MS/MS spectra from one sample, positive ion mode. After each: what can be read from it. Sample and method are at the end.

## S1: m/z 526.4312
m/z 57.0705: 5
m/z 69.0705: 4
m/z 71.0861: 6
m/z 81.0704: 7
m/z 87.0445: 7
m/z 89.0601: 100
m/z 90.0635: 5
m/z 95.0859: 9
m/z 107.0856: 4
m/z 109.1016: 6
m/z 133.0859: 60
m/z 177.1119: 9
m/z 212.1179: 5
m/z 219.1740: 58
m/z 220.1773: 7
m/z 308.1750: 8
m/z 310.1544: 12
Tentative composition C27H60NO8+. Confidence 0.69. It comes off at 3426 s.
Ranked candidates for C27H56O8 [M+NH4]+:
  0.44 CCCCCCCCCCCCCOCCOCCOCCOCCOCCOCCOCCO
  0.03 CC(C)CCCCCCCCCCOCCOCCOCCOCCOCCOCCOCCO
  0.53 none of these
Fragment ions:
  57.0705 C4H9+
  69.0705 C5H9+
  71.0861 C5H11+
  81.0704 C6H9+
  87.0445 C4H7O2+
  95.0859 C7H11+
  107.0856 C8H11+
  109.1016 C8H13+
  219.1740 C15H23O+

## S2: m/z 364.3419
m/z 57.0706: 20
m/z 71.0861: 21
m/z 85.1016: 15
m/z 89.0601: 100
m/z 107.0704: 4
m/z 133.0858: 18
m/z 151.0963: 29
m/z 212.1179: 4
[M+NH4]+ of C20H42O4; a weak lead is 2-[2-(2-tetradecoxyethoxy)ethoxy]ethanol, CCCCCCCCCCCCCCOCCOCCOCCO or something close to it. Likely class: Organooxygen compounds. Confidence 0.52. It comes off at 3428 s.
Ranked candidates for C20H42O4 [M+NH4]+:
  0.52 2-[2-(2-tetradecoxyethoxy)ethoxy]ethanol, CCCCCCCCCCCCCCOCCOCCOCCO
  0.48 none of these
Fragment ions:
  57.0706 C4H9+
  71.0861 C5H11+
  85.1016 C6H13+
  107.0704 C4H11O3+
  151.0963 C6H15O4+

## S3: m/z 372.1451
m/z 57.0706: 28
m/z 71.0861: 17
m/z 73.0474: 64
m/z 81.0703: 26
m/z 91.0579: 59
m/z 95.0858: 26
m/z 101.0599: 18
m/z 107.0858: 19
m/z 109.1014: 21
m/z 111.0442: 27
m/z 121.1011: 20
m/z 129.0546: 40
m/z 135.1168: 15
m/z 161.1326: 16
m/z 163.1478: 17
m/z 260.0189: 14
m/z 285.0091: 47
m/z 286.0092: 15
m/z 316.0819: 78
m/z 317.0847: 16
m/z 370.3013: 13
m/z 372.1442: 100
Losses from the precursor: C4H8 to 316.0819. Low-mass fragments fit 161.1326 C12H17+, 135.1168 C10H15+, 129.0546 C6H9O3+, 121.1011 C9H13+, 111.0442 C6H7O2+, 109.1014 C8H13+, 107.0858 C8H11+, 101.0599 C5H9O2+, 95.0858 C7H11+, 81.0703 C6H9+. It comes off at 3426 s.

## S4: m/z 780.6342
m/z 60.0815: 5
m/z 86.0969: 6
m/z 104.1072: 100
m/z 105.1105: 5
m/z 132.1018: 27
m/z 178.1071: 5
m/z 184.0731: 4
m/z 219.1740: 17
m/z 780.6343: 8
Tentative composition C46H86NO8+. It comes off at 3427 s.
Fragment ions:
  60.0815 C3H10N+
  86.0969 C5H12N+
  104.1072 C5H14NO+
  132.1018 C6H14NO2+
  178.1071 C7H16NO4+
  219.1740 C15H23O+
  780.6343 C46H86NO8+ precursor

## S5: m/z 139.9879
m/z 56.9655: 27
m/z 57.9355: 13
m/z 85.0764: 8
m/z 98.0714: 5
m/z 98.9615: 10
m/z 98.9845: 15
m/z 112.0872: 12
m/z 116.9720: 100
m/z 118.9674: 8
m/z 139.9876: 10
Reads as inorganic or metal-containing ion. Confidence 0.80. It comes off at 3428 s.

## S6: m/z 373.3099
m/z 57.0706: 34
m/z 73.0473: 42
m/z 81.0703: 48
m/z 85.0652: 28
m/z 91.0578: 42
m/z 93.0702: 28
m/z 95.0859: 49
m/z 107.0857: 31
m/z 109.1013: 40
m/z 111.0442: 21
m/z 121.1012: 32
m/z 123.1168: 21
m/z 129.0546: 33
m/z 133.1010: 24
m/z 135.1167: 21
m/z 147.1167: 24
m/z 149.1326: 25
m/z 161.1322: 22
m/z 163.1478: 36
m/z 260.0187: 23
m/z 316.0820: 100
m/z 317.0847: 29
C25H41O2+; most likely C25H40O2 as [M+H]+. No structure assigned. Confidence 0.79. It comes off at 3428 s.
Fragment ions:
  57.0706 C4H9+
  81.0703 C6H9+
  85.0652 C5H9O+
  93.0702 C7H9+
  95.0859 C7H11+
  107.0857 C8H11+
  109.1013 C8H13+
  111.0442 C6H7O2+
  121.1012 C9H13+
  123.1168 C9H15+
  133.1010 C10H13+
  135.1167 C10H15+
  147.1167 C11H15+
  149.1326 C11H17+
  161.1322 C12H17+
  163.1478 C12H19+

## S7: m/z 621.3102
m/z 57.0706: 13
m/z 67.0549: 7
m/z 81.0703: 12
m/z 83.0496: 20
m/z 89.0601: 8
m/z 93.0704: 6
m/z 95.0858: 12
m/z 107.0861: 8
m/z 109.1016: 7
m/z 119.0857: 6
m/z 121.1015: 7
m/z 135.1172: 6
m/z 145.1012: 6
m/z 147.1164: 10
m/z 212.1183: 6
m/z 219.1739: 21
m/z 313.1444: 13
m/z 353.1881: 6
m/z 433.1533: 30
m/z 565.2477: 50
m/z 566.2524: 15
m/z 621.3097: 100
Tentative composition C33H51O7P2+. The call may need more than this one scan. Confidence 0.65. It comes off at 3426 s.
Ranked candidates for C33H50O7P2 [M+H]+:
  0.05 CC(C)(C)c1ccc(OP2(=O)OCC3(CO2)COP(=O)(c2ccc(C(C)(C)C)cc2C(C)(C)C)OC3)c(C(C)(C)C)c1 (in silico)
  0.05 CC(C)(C)c1ccc(OP2OCC3(CO2)COP(=O)(Oc2ccc(C(C)(C)C)cc2C(C)(C)C)OC3)c(C(C)(C)C)c1
  0.90 none of these
Fragment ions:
  57.0706 C4H9+
  67.0549 C5H7+
  81.0703 C6H9+
  83.0496 C5H7O+
  93.0704 C7H9+
  95.0858 C7H11+
  107.0861 C8H11+
  109.1016 C8H13+
  119.0857 C9H11+
  121.1015 C9H13+
  135.1172 C10H15+
  145.1012 C11H13+
  147.1164 C11H15+
  219.1739 C15H23O+
  313.1444 C19H21O4+
  353.1881 C19H30O4P+
  433.1533 C19H31O7P2+ loss of C14H20
  565.2477 C29H43O7P2+ loss of C4H8
  621.3097 C33H51O7P2+ precursor

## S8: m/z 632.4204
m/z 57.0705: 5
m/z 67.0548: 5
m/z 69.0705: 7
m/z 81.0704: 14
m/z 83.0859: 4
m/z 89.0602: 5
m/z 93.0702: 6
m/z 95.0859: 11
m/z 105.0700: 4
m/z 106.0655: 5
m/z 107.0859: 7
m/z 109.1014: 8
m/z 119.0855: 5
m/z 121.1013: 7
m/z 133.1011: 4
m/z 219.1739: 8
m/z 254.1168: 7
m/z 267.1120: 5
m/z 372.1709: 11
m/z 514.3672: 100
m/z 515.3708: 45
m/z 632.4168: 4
Low-mass fragments fit 121.1013 C9H13+, 119.0855 C9H11+, 109.1014 C8H13+, 107.0859 C8H11+, 95.0859 C7H11+, 93.0702 C7H9+, 89.0602 C4H9O2+, 81.0704 C6H9+, 67.0548 C5H7+. It comes off at 3426 s.

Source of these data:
Organism or sample type: Nelumbo nucifera
Mass spectrometer: Q Exactive
Study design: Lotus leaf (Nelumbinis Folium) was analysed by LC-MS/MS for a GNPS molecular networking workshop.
Method: Q Exactive
Material: leaf
Dataset: Workshop molecular network
Tags: Lotus leaf (Nelumbinis Folium), GNPS
